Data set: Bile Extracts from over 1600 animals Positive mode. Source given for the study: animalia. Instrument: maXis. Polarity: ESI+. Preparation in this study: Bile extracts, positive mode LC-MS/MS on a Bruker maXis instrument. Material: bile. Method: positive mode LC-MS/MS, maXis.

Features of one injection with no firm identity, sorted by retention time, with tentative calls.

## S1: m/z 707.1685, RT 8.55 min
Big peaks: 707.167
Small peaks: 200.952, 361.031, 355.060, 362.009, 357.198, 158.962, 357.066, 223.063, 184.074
Likely siloxane background ion. A better scan would help confirm this. Estimated probability 0.93.

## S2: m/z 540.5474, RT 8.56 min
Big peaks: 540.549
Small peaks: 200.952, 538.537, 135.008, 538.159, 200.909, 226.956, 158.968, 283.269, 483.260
Likely inorganic or metal-containing ion. A better scan would help confirm this. Estimated probability 0.72.

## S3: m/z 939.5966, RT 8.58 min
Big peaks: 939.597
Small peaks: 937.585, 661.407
Tentative composition C49H89NaO13P+. A better scan would help confirm this.

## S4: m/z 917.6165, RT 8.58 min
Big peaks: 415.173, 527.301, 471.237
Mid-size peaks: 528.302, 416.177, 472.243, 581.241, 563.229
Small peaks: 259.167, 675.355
Tentative composition C56H85O10+. A better scan would help confirm this. Estimated probability 0.63.
Peak formulas, by exact mass: 675.355 = C40H51O9+ | 563.229 = C32H35O9+ | 527.301 = C31H43O7+ | 471.237 = C27H35O7+ | 415.173 = C23H27O7+
Chance of each structure for C56H84O10 [M+H]+: CC(C)(C)c1cc(CCC(=O)OCC(CO)(COC(=O)CCc2cc(C(C)(C)C)c(O)c(C(C)(C)C)c2)COC(=O)CCc2cc(C(C)(C)C)c(O)c(C(C)(C)C)c2)cc(C(C)(C)C)c1O 38% | not listed 62%

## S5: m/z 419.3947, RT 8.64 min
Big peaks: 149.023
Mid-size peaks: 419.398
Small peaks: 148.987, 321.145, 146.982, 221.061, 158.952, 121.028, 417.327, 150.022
The ion is C25H52N2NaO+. This ion alone may not settle the call.

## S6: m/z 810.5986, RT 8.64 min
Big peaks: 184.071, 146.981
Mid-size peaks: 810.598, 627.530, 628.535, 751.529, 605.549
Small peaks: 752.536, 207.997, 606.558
The ion is C46H85NO8P+. A better scan would help confirm this.

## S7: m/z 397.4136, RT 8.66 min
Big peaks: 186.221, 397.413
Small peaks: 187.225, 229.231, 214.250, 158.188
Ion C25H53N2O+, likely [M+H]+ of C25H52N2O; structure open. A better scan would help confirm this. Estimated probability 0.89.
Peak formulas, by exact mass: 397.413 = precursor | 186.221 = C12H28N+
Chance of each structure for C25H52N2O [M+H]+: 1,3-didodecylurea, CCCCCCCCCCCCNC(=O)NCCCCCCCCCCCC 37% | not listed 63%

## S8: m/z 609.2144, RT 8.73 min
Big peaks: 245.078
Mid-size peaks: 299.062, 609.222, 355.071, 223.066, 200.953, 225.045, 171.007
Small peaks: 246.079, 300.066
Likely siloxane background ion. Estimated probability 0.95.

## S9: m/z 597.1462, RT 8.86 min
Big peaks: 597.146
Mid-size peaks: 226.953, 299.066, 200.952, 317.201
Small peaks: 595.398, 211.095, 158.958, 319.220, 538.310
Likely siloxane background ion. A better scan would help confirm this. Estimated probability 0.93.

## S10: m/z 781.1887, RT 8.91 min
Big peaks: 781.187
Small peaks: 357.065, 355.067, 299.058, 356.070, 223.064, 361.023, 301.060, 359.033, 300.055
Likely siloxane background ion. Estimated probability 0.95.

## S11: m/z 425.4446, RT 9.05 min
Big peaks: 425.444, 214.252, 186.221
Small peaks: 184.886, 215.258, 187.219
[M+H]+ of C27H56N2O; a weak lead is 1-dodecyl-3-tetradecylurea, CCCCCCCCCCCCCCNC(=O)NCCCCCCCCCCCC or something close to it. Likely class: Organic carbonic acids and derivatives. A better scan would help confirm this. Estimated probability 0.68.
Peak formulas, by exact mass: 425.444 = precursor | 214.252 = C14H32N+ | 186.221 = C12H28N+
Chance of each structure for C27H56N2O [M+H]+: 1-dodecyl-3-tetradecylurea, CCCCCCCCCCCCCCNC(=O)NCCCCCCCCCCCC 68% | not listed 32%

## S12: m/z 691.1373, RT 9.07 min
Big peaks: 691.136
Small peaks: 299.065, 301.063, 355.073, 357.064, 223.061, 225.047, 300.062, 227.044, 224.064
Likely inorganic or metal-containing ion. A better scan would help confirm this. Estimated probability 0.75.

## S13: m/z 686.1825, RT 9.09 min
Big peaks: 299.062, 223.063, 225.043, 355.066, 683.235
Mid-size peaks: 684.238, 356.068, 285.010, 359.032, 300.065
Likely siloxane background ion. Estimated probability 0.95.

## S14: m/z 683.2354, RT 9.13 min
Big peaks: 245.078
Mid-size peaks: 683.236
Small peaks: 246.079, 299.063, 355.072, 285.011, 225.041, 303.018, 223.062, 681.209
Likely siloxane background ion. A better scan would help confirm this. Estimated probability 0.93.

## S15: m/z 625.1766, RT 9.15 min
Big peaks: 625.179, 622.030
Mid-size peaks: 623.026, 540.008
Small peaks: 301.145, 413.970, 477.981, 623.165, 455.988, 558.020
The ion is C28H33O16+. Some main peaks are unassigned, so the spectrum may be mixed.

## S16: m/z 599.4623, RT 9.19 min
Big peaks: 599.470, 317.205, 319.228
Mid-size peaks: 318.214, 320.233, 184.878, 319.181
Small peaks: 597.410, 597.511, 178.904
Tentative composition C38H63O5+. A better scan would help confirm this.

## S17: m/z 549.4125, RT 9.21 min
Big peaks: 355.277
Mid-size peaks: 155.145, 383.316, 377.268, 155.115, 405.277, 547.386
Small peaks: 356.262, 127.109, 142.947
Tentative composition C31H58NaO6+.

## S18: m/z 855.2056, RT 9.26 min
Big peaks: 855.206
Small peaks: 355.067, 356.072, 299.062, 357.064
Likely siloxane background ion. Estimated probability 0.95.

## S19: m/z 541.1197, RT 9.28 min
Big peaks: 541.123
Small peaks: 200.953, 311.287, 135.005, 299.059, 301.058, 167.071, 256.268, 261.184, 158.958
Likely siloxane background ion. A better scan would help confirm this. Estimated probability 0.93.

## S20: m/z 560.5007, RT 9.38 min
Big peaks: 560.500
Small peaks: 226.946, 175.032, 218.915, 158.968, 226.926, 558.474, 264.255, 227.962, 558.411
Likely inorganic or metal-containing ion. A better scan would help confirm this. Estimated probability 0.76.

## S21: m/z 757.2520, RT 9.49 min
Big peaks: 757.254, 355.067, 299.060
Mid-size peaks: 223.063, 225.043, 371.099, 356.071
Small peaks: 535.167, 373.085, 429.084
Likely siloxane background ion. A better scan would help confirm this. Estimated probability 0.93.

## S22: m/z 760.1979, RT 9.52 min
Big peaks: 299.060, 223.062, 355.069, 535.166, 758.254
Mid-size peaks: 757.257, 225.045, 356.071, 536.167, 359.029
Likely siloxane background ion. Estimated probability 0.95.

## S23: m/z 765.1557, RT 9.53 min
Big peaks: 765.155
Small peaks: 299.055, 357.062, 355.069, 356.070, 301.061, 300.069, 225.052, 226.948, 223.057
Likely siloxane background ion. A better scan would help confirm this. Estimated probability 0.93.

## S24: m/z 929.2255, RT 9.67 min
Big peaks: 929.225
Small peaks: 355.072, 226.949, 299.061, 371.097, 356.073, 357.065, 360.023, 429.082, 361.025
Likely siloxane background ion. A better scan would help confirm this. Estimated probability 0.93.

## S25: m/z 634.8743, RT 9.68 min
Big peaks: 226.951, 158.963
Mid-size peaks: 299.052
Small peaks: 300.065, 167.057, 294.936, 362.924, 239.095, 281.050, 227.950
Likely inorganic or metal-containing ion. A better scan would help confirm this. Estimated probability 0.78.

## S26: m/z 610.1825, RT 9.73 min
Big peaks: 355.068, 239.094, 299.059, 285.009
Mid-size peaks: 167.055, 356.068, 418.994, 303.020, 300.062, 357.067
Likely siloxane background ion. Estimated probability 0.95.

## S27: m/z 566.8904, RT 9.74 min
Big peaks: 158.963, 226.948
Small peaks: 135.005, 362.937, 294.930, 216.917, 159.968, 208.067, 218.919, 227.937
Likely inorganic or metal-containing ion. Estimated probability 0.80.

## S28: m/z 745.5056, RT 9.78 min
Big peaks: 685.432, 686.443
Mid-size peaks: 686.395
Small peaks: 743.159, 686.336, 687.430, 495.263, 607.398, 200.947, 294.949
Tentative composition C39H74N2O9P+. A better scan would help confirm this. Estimated probability 0.50.
Peak formulas, by exact mass: 687.430 = C35H64N2O9P+ loss of C4H10 | 685.432 = C36H64NO9P+• | 607.398 = C31H60O9P+

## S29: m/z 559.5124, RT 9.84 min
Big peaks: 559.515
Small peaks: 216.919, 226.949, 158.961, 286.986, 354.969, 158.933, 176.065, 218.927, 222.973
Likely inorganic or metal-containing ion. Estimated probability 0.80.

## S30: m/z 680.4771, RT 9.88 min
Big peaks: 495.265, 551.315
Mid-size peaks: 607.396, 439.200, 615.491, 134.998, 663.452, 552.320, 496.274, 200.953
Tentative composition C42H67NO4P+.

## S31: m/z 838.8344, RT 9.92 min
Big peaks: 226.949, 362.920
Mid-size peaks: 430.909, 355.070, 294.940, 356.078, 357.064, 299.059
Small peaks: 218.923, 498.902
Probably not a sample metabolite as such: salt cluster ion, C12H12O24Na13+. A better scan would help confirm this. Estimated probability 0.69.

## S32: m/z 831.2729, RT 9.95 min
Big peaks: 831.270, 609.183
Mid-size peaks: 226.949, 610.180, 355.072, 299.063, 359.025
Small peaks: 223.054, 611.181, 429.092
Likely siloxane background ion. A better scan would help confirm this. Estimated probability 0.93.

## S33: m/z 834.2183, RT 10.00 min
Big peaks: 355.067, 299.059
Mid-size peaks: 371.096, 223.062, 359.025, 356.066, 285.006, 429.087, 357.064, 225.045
Likely siloxane background ion. Estimated probability 0.95.

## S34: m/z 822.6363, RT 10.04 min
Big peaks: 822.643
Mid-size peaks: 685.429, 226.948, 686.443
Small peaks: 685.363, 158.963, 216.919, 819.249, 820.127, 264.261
Tentative composition C46H89NNaO9+. A better scan would help confirm this.
